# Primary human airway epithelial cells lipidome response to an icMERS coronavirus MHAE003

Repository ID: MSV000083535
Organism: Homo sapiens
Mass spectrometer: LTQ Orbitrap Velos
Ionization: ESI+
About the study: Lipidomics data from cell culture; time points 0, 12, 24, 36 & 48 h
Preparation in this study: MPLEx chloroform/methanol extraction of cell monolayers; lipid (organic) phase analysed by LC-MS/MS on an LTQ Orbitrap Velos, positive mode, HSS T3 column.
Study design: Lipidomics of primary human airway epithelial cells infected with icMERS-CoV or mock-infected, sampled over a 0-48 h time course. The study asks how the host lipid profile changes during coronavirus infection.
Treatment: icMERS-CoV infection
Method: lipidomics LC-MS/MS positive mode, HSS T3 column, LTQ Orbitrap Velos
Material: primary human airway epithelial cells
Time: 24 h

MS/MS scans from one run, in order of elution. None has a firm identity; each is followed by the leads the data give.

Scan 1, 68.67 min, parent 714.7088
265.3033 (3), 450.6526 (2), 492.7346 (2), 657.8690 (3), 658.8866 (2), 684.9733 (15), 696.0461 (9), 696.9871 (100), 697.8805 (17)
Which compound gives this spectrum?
The ion is C48H92NO2+. A better scan would help confirm this. Much of the strong signal is not assigned to this ion.

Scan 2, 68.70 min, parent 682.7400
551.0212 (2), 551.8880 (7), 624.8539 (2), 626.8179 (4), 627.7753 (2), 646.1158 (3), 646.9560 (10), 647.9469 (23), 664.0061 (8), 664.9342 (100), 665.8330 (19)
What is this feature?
Reads as inorganic or metal-containing ion. Estimated probability 0.65.

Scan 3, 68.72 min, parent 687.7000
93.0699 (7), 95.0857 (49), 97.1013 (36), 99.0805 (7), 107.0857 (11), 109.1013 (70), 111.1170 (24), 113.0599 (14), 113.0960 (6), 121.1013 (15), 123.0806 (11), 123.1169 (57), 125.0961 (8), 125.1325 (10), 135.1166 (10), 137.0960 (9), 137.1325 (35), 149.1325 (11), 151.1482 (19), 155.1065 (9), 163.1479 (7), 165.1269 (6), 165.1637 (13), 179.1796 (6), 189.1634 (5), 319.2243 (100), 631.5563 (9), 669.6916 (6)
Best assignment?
Fragments with one fitting formula: 165.1637 C12H21+, 163.1479 C12H19+, 151.1482 C11H19+, 149.1325 C11H17+, 137.1325 C10H17+, 135.1166 C10H15+, 125.1325 C9H17+, 123.1169 C9H15+, 121.1013 C9H13+, 111.1170 C8H15+, 109.1013 C8H13+, 107.0857 C8H11+, 97.1013 C7H13+, 95.0857 C7H11+, 93.0699 C7H9+.

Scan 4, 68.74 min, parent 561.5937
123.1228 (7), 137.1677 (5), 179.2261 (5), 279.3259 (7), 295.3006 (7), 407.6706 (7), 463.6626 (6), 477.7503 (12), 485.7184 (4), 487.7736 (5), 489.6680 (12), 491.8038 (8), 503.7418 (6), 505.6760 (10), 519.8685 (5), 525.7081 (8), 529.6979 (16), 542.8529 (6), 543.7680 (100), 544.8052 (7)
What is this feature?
Reads as inorganic or metal-containing ion. Estimated probability 0.65.

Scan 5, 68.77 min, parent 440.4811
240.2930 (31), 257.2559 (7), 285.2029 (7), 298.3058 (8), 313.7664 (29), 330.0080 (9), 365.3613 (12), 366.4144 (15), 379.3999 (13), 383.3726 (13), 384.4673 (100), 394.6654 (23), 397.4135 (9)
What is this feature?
The ion is C29H62NO+. A better scan would help confirm this. Much of the strong signal is not assigned to this ion.

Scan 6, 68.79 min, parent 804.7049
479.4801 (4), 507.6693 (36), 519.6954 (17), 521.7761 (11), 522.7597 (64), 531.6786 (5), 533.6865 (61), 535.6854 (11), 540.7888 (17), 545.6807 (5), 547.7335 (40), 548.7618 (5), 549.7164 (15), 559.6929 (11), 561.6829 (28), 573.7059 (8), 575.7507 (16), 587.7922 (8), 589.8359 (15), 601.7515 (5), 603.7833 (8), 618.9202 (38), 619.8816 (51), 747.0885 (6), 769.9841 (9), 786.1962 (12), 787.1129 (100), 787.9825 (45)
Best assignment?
The ion is C50H94NO6+. A better scan would help confirm this.

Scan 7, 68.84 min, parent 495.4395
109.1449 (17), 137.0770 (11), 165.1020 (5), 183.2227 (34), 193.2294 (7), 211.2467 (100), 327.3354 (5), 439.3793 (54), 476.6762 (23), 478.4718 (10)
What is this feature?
The ion is C31H59O4+. A better scan would help confirm this.

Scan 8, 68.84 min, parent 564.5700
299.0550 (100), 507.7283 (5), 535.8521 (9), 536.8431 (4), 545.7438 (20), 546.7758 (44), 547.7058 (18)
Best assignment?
Tentative composition C37H74NO2+. A better scan would help confirm this.
